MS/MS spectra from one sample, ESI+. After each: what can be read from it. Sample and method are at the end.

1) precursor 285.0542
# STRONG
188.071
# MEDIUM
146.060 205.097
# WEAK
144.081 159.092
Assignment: Likely 3-(1H-indol-3-yl)-2-(sulfoamino)propanoic acid, O=C(O)C(Cc1c[nH]c2ccccc12)NS(=O)(=O)O (C11H12N2O5S, [M+H]+). Confidence 0.74. Eluted at 1.1 min.
Fragment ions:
205.097: C11H13N2O2+ (loss of SO3)
188.071: C11H10NO2+ (loss of H3NO3S)
159.092: C10H11N2+ tryptophan immonium
146.060: C9H8NO+
Ranked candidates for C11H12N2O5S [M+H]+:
3-(1H-indol-3-yl)-2-(sulfoamino)propanoic acid, O=C(O)C(Cc1c[nH]c2ccccc12)NS(=O)(=O)O (74%)
something else (26%)

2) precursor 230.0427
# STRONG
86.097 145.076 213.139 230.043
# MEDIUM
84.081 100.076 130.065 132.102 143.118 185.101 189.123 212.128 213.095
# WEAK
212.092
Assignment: Composition C10H9NNaO4+; not identified further. Another ion of the same compound would help confirm this. Much of the strong signal is not assigned to this ion. Eluted at 1.1 min.

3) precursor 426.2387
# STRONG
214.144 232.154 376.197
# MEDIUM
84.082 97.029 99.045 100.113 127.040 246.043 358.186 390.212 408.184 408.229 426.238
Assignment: Tentative composition C24H32N3O4+. Confidence 0.53. Eluted at 1.1 min.
Fragment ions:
426.238: C24H32N3O4+ precursor
408.229: C24H30N3O3+ (loss of H2O)
232.154: C11H22NO4+
214.144: C11H20NO3+
127.040: C6H7O3+
100.113: C6H14N+
99.045: C5H7O2+
97.029: C5H5O2+
84.082: C5H10N+

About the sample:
Source: Mus musculus
MS platform: Q Exactive
Study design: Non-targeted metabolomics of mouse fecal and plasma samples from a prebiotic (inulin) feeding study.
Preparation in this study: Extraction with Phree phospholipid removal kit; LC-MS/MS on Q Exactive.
Material: feces
Treatment: inulin prebiotic
Extract: Phree phospholipid removal kit
Title: Plasma and Fecal Samples
